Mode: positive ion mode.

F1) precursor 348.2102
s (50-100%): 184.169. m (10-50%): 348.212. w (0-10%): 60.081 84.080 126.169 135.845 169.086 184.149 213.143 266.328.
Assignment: Candidate ion formulas, none certain: C19H30N3OS+ 0.25. RT 0.8 min. Collision energy 30.

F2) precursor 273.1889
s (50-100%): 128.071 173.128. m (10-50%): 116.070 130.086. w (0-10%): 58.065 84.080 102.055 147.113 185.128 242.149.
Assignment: Ion formula probably C14H26NO4+. The selected precursor is its M+1 isotope peak. The spectrum may be mixed. RT 0.8 min. Collision energy 30.

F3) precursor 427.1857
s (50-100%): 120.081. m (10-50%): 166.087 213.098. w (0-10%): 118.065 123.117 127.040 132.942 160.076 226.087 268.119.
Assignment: Small ions: 120.081 C8H10N+, 118.065 C8H8N+. Commonly read as 120.081 (phenylalanine immonium), though other structures fit. RT 0.8 min. Collision energy 30.

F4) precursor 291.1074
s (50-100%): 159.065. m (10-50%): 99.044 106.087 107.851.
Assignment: Composition C12H19O8+; not identified further. A better scan would help confirm this. RT 0.8 min. Collision energy 30.
Peak assignments: 99.044 C5H7O2+ (loss of C7H12O6); 159.065 C7H11O4+ (loss of C5H8O4)

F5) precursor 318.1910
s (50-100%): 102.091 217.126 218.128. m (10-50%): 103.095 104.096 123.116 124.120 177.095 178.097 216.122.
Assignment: Composition C15H28NO6+; not identified further. A better scan would help confirm this. The spectrum may be mixed. RT 0.8 min. Collision energy 30.

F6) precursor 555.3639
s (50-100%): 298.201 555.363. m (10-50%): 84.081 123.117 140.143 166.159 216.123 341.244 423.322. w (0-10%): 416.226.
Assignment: C29H51N2O8+; most likely C29H50N2O8 as [M+H]+. No structure assigned. A better scan would help confirm this. RT 0.8 min. Collision energy 30.
Peak assignments: 84.081 C5H10N+; 123.117 C9H15+; 140.143 C9H18N+; 166.159 C11H20N+; 216.123 C10H18NO4+; 298.201 C16H28NO4+; 416.226 C20H34NO8+ (loss of C9H17N); 423.322 C24H43N2O4+ (loss of C5H8O4); 555.363 C29H51N2O8+ (precursor)

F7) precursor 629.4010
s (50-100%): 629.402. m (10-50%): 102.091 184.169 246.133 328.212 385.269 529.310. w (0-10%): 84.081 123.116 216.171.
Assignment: Ion formula probably C32H57N2O10+. RT 0.8 min. Collision energy 30.
Peak assignments: 84.081 C5H10N+; 102.091 C5H12NO+; 123.116 C9H15+; 184.169 C11H22NO+; 246.133 C11H20NO5+; 328.212 C17H30NO5+; 385.269 C20H37N2O5+; 529.310 C26H45N2O9+ (loss of C6H12O); 629.402 C32H57N2O10+ (precursor)
Candidates for C32H56N2O10 [M+H]+, with the chance of each: CC1(C)CC(OC(=O)CCC(=O)OCCOC(=O)CCC(=O)OC2CC(C)(C)N(CCO)C(C)(C)C2)CC(C)(C)N1CCO (in silico), p=14%; not listed, p=86%

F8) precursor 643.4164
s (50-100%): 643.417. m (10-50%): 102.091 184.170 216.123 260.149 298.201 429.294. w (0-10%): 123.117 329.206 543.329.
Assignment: Candidate ion formulas, none certain: C33H59N2O10+ 0.67. Under C33H59N2O10+: assigned ions: 543.329 C32H47O7+, 429.294 C22H41N2O6+, 329.206 C16H29N2O5+, 298.201 C16H28NO4+, 260.149 C12H22NO5+, 216.123 C10H18NO4+, 184.170 C11H22NO+, 123.117 C9H15+, 102.091 C5H12NO+. RT 0.8 min. Collision energy 30.

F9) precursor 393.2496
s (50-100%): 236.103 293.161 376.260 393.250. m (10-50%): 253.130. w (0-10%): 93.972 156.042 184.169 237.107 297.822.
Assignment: C20H33N4O4+; most likely C20H32N4O4 as [M+H]+. No structure assigned. RT 0.8 min. Collision energy 30.
Peak assignments: 184.169 C11H22NO+; 236.103 C11H14N3O3+ (loss of C9H19NO); 253.130 C13H19NO4+•; 293.161 C14H21N4O3+ (loss of C6H12O); 393.250 C20H33N4O4+ (precursor)

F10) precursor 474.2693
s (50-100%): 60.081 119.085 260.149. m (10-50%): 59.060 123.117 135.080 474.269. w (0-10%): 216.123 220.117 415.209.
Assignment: Candidate ion formulas, none certain: C23H40NO9+ 0.81. Under C23H40NO9+: fragment formulas: 260.149 C12H22NO5+, 220.117 C9H18NO5+, 216.123 C10H18NO4+, 135.080 C9H11O+, 123.117 C9H15+, 119.085 C9H11+. The spectrum may be mixed. RT 0.8 min. Collision energy 30.

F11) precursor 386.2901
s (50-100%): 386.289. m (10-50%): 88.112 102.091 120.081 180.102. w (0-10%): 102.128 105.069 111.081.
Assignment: Ion formula probably C21H40NO5+. A better scan would help confirm this. RT 0.8 min. Collision energy 30.
Peak assignments: 88.112 C5H14N+; 102.091 C5H12NO+; 102.128 C6H16N+; 105.069 C8H9+; 120.081 C8H10N+; 180.102 C10H14NO2+; 386.289 C21H40NO5+ (precursor)

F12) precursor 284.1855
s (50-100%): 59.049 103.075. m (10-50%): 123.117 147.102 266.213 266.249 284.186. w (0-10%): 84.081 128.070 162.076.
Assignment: Ion formula probably C15H26NO4+. The spectrum may be mixed. RT 0.8 min. Collision energy 30.
Peak assignments: 59.049 C3H7O+; 84.081 C5H10N+; 103.075 C5H11O2+ (loss of C10H15NO2); 123.117 C9H15+ (loss of C6H11NO4); 128.070 C6H10NO2+ (loss of C9H16O2); 147.102 C7H15O3+ (loss of C8H11NO); 162.076 C6H12NO4+ (loss of C9H14); 284.186 C15H26NO4+ (precursor)

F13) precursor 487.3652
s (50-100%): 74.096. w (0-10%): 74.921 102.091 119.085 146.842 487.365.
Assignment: Ion formula probably C26H49N2O6+. The selected precursor is its M+2 isotope peak. RT 0.8 min. Collision energy 30.

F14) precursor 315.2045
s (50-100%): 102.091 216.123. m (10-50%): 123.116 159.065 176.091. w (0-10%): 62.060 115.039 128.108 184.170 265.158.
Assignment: Small ions: 123.116 C9H15+, 102.091 C5H12NO+. RT 0.8 min. Collision energy 30.

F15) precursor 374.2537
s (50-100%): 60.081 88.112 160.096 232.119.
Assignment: Ion formula probably C19H36NO6+. A better scan would help confirm this. The spectrum may be mixed. RT 0.8 min. Collision energy 30.
Peak assignments: 60.081 C3H10N+; 88.112 C5H14N+; 160.096 C7H14NO3+
Candidates for C19H35NO6 [M+H]+, with the chance of each: Dodecanedioylcarnitine, C[N+](C)(C)C(CCC(=O)[O-])OC(=O)CCCCCCCCCCC(=O)O, p=11%; not listed, p=89%

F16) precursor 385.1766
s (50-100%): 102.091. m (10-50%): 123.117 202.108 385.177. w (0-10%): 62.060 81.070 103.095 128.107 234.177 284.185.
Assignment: Small ions: 128.107 C7H14NO+, 123.117 C9H15+, 102.091 C5H12NO+, 62.060 C2H8NO+. RT 0.8 min. Collision energy 30.

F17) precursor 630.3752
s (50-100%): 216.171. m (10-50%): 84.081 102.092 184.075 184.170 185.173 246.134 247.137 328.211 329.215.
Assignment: Small ions: 102.092 C5H12NO+, 84.081 C5H10N+. Commonly read as 84.081 (lysine or pipecolate immonium), though other structures fit. RT 0.9 min. Collision energy 30.

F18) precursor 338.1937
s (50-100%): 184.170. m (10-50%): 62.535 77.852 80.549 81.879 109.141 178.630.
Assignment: Composition C16H29NNaO5+; not identified further. This ion alone may not settle the call. Some main peaks are unassigned, so the spectrum may be mixed. RT 0.9 min. Collision energy 30.

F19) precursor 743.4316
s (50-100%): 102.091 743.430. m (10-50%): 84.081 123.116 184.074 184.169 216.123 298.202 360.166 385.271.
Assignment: Small ions: 123.116 C9H15+, 102.091 C5H12NO+, 84.081 C5H10N+. RT 0.9 min. Collision energy 30.

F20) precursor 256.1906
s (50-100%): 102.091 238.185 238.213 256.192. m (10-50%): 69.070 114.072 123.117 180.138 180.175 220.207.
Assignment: Ion formula probably C14H26NO3+. The spectrum may be mixed. RT 0.9 min. Collision energy 30.
Peak assignments: 69.070 C5H9+ (loss of C9H17NO3); 102.091 C5H12NO+ (loss of C9H14O2); 123.117 C9H15+ (loss of C5H11NO3); 180.138 C11H18NO+ (loss of C3H8O2); 180.175 C12H22N+ (loss of C2H4O3); 256.192 C14H26NO3+ (precursor)

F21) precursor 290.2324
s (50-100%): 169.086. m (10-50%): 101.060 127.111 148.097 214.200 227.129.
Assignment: Composition C15H32NO4+; not identified further. This ion alone may not settle the call. Some main peaks are unassigned, so the spectrum may be mixed. The spectrum may be mixed. RT 0.9 min. Collision energy 30.

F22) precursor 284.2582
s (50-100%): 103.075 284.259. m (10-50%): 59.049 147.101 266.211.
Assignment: Composition C17H34NO2+; not identified further. A better scan would help confirm this. The spectrum may be mixed. RT 0.9 min. Collision energy 30.
Peak assignments: 59.049 C3H7O+; 103.075 C5H11O2+ (loss of C12H23N); 284.259 C17H34NO2+ (precursor)

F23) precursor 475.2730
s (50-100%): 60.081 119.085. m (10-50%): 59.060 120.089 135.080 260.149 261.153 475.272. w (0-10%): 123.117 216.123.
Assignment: Small ions: 135.080 C9H11O+, 123.117 C9H15+, 119.085 C9H11+, 60.081 C3H10N+, 59.060 C2H7N2+. The spectrum may be mixed. RT 0.9 min. Collision energy 30.

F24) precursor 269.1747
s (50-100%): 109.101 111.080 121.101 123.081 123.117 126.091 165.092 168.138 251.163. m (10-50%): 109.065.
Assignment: Ion formula probably C15H25O4+. The spectrum may be mixed. RT 0.9 min. Collision energy 30.
Peak assignments: 109.065 C7H9O+ (loss of C8H16O3); 109.101 C8H13+ (loss of C7H12O4); 111.080 C7H11O+ (loss of C8H14O3); 121.101 C9H13+ (loss of C6H12O4); 123.081 C8H11O+ (loss of C7H14O3); 123.117 C9H15+ (loss of C6H10O4); 165.092 C10H13O2+ (loss of C5H12O2); 251.163 C15H23O3+ (loss of H2O)
Candidates for C15H24O4 [M+H]+, with the chance of each: C=CC1(C)CCC(C(C)C(=O)C=CC(C)(C)OO)O1, p=13%; C=CC1(C)CCC(C(C)C2(O)C=CC(C)(C)OO2)O1, p=3%; not listed, p=84%

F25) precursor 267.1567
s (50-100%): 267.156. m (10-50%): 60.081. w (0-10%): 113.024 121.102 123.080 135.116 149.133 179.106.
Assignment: Ion formula probably C13H24NaO4+. This ion alone may not settle the call. The spectrum may be mixed. RT 0.9 min. Collision energy 30.
Peak assignments: 113.024 C5H5O3+ (loss of C8H19NaO); 121.102 C9H13+ (loss of C4H11NaO4); 123.080 C8H11O+ (loss of C5H13NaO3); 135.116 C10H15+ (loss of C3H9NaO4); 149.133 C11H17+ (loss of C2H7NaO4); 179.106 C11H15O2+ (loss of C2H9NaO2); 267.156 C13H24NaO4+ (precursor)

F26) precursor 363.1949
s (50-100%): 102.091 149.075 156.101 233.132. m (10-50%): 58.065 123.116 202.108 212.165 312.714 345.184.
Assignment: Mass differences fit H2O to 345.184. Small ions: 156.101 C8H14NO2+, 123.116 C9H15+, 102.091 C5H12NO+, 58.065 C3H8N+. The spectrum may be mixed. RT 0.9 min. Collision energy 30.

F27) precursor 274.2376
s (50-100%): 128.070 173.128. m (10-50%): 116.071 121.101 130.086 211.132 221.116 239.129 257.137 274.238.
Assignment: Ion formula probably C15H32NO3+. A better scan would help confirm this. The spectrum may be mixed. RT 0.9 min. Collision energy 30.

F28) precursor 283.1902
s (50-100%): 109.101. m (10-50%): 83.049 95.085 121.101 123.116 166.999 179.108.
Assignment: Ion formula probably C16H27O4+. A better scan would help confirm this. The spectrum may be mixed. RT 0.9 min. Collision energy 30.
Peak assignments: 83.049 C5H7O+; 95.085 C7H11+ (loss of C9H16O4); 109.101 C8H13+ (loss of C8H14O4); 121.101 C9H13+ (loss of C7H14O4); 123.116 C9H15+ (loss of C7H12O4)

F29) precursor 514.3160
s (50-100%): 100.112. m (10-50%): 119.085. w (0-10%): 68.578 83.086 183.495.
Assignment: Ion formula probably C30H44NO6+. RT 0.9 min. Collision energy 30.
Peak assignments: 83.086 C6H11+; 100.112 C6H14N+; 119.085 C9H11+

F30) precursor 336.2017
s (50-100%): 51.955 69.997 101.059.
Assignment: Ion formula probably C15H30NO7+. This ion alone may not settle the call. RT 0.9 min. Collision energy 30.

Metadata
Organism or sample type: Caenorhabditis elegans
MS platform: Thermo Orbitrap ID-X Tribrid
Genotype: wild type
Medium: NGM plates with OP50, 51 mM NaCl
Method: positive mode lipidomics, C18
Time: day 1 adult
Material: whole worms (day 1 adults)
Sample metadata: sample source: C.Elegans tissue
Dataset: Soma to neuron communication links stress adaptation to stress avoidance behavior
